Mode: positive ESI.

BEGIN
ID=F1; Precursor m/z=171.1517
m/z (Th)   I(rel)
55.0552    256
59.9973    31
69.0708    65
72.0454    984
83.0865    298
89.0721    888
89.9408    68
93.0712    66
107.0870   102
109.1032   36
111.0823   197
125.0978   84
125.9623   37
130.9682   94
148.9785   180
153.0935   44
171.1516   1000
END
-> Small ions: 89.0721 C3H9N2O+, 83.0865 C6H11+, 72.0454 C3H6NO+, 69.0708 C5H9+, 55.0552 C4H7+. RT 4.8 min.

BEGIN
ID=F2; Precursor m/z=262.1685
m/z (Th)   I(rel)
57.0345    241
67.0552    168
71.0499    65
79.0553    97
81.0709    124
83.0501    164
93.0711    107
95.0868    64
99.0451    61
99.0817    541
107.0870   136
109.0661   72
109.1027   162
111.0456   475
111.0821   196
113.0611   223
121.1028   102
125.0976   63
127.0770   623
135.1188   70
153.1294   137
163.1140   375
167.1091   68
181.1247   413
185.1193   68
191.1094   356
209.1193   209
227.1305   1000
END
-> Losses from the precursor: H2O + NH3 to 227.1305. Small ions: 99.0817 C6H11O+, 95.0868 C7H11+, 83.0501 C5H7O+, 81.0709 C6H9+, 71.0499 C4H7O+, 67.0552 C5H7+, 57.0345 C3H5O+. RT 4.8 min.

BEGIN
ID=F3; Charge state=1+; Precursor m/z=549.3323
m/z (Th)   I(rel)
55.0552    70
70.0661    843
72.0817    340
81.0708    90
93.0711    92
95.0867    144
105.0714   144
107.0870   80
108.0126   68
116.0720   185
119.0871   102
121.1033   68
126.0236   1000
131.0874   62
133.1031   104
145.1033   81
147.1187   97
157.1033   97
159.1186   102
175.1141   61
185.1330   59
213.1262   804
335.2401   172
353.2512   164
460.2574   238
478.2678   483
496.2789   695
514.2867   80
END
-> Small ions: 116.0720 C5H10NO2+, 107.0870 C8H11+, 95.0867 C7H11+, 93.0711 C7H9+, 81.0708 C6H9+, 72.0817 C4H10N+, 70.0661 C4H8N+, 55.0552 C4H7+. Commonly read as 70.0661 (proline immonium), though other structures fit. RT 4.8 min.

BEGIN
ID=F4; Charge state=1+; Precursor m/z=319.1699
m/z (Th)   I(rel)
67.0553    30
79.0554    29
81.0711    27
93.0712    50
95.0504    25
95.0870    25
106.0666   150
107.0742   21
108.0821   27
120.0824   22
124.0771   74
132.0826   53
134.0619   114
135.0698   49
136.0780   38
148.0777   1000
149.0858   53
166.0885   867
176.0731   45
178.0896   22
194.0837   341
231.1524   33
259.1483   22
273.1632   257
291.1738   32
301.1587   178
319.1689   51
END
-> Losses from the precursor: H2O to 301.1587, CH2O2 to 273.1632. Small ions: 124.0771 C7H10NO+, 106.0666 C7H8N+. RT 4.9 min.

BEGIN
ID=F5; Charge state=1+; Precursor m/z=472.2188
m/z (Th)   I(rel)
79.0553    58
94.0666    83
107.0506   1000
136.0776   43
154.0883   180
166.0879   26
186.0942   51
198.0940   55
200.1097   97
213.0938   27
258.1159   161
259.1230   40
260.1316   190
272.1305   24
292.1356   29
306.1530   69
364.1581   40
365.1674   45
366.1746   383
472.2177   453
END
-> Composition C22H34NO10+; not identified further. This scan alone may not settle the call. RT 4.9 min.

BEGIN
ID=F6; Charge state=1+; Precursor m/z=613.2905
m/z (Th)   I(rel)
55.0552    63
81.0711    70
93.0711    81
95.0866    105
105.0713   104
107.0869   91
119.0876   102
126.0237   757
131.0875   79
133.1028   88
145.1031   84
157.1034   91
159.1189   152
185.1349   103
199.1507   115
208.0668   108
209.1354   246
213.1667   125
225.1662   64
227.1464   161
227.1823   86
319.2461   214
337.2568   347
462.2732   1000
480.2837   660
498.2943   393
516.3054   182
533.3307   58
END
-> Small ions: 107.0869 C8H11+, 95.0866 C7H11+, 93.0711 C7H9+, 81.0711 C6H9+, 55.0552 C4H7+. RT 4.9 min.

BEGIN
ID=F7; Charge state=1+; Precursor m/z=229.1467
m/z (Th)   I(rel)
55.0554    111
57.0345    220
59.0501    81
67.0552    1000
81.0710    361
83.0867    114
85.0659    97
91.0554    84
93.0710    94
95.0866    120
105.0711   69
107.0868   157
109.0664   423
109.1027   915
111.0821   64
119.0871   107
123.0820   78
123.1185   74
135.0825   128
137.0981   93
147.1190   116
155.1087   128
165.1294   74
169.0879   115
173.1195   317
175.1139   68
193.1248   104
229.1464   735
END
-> Losses from the precursor: 2 H2O to 193.1248. Small ions: 107.0868 C8H11+, 95.0866 C7H11+, 93.0710 C7H9+, 83.0867 C6H11+, 81.0710 C6H9+, 67.0552 C5H7+, 55.0554 C4H7+. RT 4.8 min.

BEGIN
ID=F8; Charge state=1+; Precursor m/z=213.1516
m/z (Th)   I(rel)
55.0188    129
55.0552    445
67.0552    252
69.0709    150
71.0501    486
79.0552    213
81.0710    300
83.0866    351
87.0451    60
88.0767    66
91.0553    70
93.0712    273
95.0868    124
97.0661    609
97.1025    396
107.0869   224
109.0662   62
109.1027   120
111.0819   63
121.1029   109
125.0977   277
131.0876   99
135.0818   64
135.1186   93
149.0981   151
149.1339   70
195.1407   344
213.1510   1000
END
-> Losses from the precursor: H2O to 195.1407. Small ions: 149.1339 C11H17+, 109.0662 C7H9O+, 107.0869 C8H11+, 97.1025 C7H13+, 97.0661 C6H9O+, 95.0868 C7H11+, 93.0712 C7H9+, 81.0710 C6H9+. RT 4.8 min.

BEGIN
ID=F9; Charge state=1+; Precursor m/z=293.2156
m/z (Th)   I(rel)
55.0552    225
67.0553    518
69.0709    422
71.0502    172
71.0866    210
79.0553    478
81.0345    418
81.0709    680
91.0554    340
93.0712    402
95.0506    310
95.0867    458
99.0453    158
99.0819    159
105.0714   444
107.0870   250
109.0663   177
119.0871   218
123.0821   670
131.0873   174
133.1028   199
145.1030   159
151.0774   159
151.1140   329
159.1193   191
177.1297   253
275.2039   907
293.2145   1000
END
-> Losses from the precursor: H2O to 275.2039. Small ions: 93.0712 C7H9+, 91.0554 C7H7+, 81.0709 C6H9+, 81.0345 C5H5O+, 79.0553 C6H7+, 71.0866 C5H11+, 71.0502 C4H7O+, 69.0709 C5H9+, 67.0553 C5H7+, 55.0552 C4H7+. Commonly read as 91.0554 (benzyl or tropylium), though other structures fit. RT 4.9 min.

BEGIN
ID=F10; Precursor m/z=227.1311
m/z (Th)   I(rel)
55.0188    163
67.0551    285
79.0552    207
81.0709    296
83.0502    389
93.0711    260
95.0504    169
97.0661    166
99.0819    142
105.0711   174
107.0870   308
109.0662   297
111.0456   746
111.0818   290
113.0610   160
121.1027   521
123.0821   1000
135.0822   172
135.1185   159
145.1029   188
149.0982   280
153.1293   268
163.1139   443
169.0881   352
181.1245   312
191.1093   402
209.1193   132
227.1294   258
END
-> Losses from the precursor: 2 H2O to 191.1093, CH2O2 to 181.1245, CH2O2 + H2O to 163.1139, C2H2O3 to 153.1293. Small ions: 113.0610 C6H9O2+, 111.0818 C7H11O+, 109.0662 C7H9O+, 105.0711 C8H9+, 99.0819 C6H11O+, 93.0711 C7H9+, 81.0709 C6H9+, 79.0552 C6H7+, 67.0551 C5H7+. RT 4.8 min.

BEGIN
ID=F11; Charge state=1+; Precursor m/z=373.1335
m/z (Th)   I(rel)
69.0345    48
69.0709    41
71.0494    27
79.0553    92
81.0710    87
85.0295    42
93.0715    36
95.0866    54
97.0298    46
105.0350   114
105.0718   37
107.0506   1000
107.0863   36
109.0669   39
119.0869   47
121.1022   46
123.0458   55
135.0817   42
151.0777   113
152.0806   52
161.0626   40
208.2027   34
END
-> Small ions: 95.0866 C7H11+, 81.0710 C6H9+, 79.0553 C6H7+. RT 4.8 min.

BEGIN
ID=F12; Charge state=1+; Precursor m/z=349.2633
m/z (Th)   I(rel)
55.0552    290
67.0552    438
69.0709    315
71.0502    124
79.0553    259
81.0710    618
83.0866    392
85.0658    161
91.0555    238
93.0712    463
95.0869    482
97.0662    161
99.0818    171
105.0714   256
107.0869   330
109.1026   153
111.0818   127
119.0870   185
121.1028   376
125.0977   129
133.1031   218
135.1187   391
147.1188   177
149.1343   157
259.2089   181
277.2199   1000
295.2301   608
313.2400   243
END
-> Losses from the precursor: 3 H2O to 295.2301. Small ions: 111.0818 C7H11O+, 109.1026 C8H13+, 107.0869 C8H11+, 99.0818 C6H11O+, 97.0662 C6H9O+, 95.0869 C7H11+, 93.0712 C7H9+, 91.0555 C7H7+, 85.0658 C5H9O+, 83.0866 C6H11+, 81.0710 C6H9+, 79.0553 C6H7+, 71.0502 C4H7O+, 69.0709 C5H9+, 67.0552 C5H7+, 55.0552 C4H7+. Commonly read as 91.0555 (benzyl or tropylium), though other structures fit. RT 4.8 min.

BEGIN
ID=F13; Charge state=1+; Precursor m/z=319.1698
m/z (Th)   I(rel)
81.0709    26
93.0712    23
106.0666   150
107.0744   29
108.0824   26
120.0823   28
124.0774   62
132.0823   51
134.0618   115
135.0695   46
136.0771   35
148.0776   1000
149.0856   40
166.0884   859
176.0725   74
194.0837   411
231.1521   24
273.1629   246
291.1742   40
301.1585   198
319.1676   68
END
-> Losses from the precursor: H2O to 301.1585, CH2O2 to 273.1629. Small ions: 106.0666 C7H8N+. RT 4.8 min.

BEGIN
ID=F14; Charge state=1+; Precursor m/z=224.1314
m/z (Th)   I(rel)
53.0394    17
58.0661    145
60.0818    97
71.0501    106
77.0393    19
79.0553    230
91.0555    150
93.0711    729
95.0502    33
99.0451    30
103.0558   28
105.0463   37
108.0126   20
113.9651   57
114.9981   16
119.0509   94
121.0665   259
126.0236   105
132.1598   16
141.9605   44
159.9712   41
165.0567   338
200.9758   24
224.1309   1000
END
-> Losses from the precursor: C3H9N to 165.0567. Small ions: 60.0818 C3H10N+, 58.0661 C3H8N+. RT 4.8 min.

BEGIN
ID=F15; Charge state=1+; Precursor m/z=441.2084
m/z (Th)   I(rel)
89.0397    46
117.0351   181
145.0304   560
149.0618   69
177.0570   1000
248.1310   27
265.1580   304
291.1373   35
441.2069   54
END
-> Unknown. RT 4.9 min.

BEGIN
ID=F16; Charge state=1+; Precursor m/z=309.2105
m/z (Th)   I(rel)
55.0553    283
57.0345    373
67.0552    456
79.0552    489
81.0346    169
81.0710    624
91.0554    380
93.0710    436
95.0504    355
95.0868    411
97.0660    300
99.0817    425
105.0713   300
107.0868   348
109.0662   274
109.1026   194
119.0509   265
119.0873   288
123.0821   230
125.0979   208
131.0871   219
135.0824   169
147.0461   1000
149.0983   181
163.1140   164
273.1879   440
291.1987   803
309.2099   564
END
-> Losses from the precursor: H2O to 291.1987, 2 H2O to 273.1879. Small ions: 109.1026 C8H13+, 109.0662 C7H9O+, 107.0868 C8H11+, 105.0713 C8H9+, 99.0817 C6H11O+, 97.0660 C6H9O+, 95.0868 C7H11+, 95.0504 C6H7O+, 93.0710 C7H9+, 91.0554 C7H7+, 81.0710 C6H9+, 81.0346 C5H5O+, 79.0552 C6H7+, 67.0552 C5H7+, 57.0345 C3H5O+, 55.0553 C4H7+. Commonly read as 91.0554 (benzyl or tropylium), though other structures fit. RT 4.8 min.

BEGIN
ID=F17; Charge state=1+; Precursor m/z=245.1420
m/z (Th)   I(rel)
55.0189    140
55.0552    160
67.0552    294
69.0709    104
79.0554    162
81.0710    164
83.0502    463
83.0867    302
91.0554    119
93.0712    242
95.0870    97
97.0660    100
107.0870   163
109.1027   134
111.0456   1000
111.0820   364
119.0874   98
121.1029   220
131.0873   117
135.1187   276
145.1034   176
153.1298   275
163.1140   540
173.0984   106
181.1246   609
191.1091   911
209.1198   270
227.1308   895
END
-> Losses from the precursor: H2O to 227.1308, 2 H2O to 209.1198, 3 H2O to 191.1091, CH2O2 + H2O to 181.1246. Small ions: 97.0660 C6H9O+, 93.0712 C7H9+, 83.0867 C6H11+, 83.0502 C5H7O+, 81.0710 C6H9+, 79.0554 C6H7+, 69.0709 C5H9+, 67.0552 C5H7+, 55.0552 C4H7+, 55.0189 C3H3O+. RT 4.9 min.

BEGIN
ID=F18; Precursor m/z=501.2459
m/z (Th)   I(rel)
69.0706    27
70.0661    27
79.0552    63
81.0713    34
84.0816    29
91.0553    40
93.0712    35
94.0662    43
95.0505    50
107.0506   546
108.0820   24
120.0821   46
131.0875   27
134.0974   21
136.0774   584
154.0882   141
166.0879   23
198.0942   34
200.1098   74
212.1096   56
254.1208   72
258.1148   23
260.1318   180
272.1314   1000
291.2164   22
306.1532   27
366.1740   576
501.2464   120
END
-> Small ions: 107.0506 C7H7O+, 79.0552 C6H7+. RT 4.8 min.

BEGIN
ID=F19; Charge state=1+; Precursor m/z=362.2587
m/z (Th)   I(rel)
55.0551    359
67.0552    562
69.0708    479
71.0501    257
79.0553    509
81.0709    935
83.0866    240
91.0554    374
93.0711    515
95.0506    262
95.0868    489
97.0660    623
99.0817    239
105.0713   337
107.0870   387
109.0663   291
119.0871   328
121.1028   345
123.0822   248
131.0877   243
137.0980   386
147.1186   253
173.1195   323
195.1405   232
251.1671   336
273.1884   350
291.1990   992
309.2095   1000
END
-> Small ions: 107.0870 C8H11+, 105.0713 C8H9+, 99.0817 C6H11O+, 97.0660 C6H9O+, 95.0868 C7H11+, 93.0711 C7H9+, 91.0554 C7H7+, 83.0866 C6H11+, 81.0709 C6H9+, 79.0553 C6H7+, 71.0501 C4H7O+, 69.0708 C5H9+, 67.0552 C5H7+, 55.0551 C4H7+. Commonly read as 91.0554 (benzyl or tropylium), though other structures fit. RT 4.8 min.

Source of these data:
Source: Mus musculus
Instrument: Q Exactive
Study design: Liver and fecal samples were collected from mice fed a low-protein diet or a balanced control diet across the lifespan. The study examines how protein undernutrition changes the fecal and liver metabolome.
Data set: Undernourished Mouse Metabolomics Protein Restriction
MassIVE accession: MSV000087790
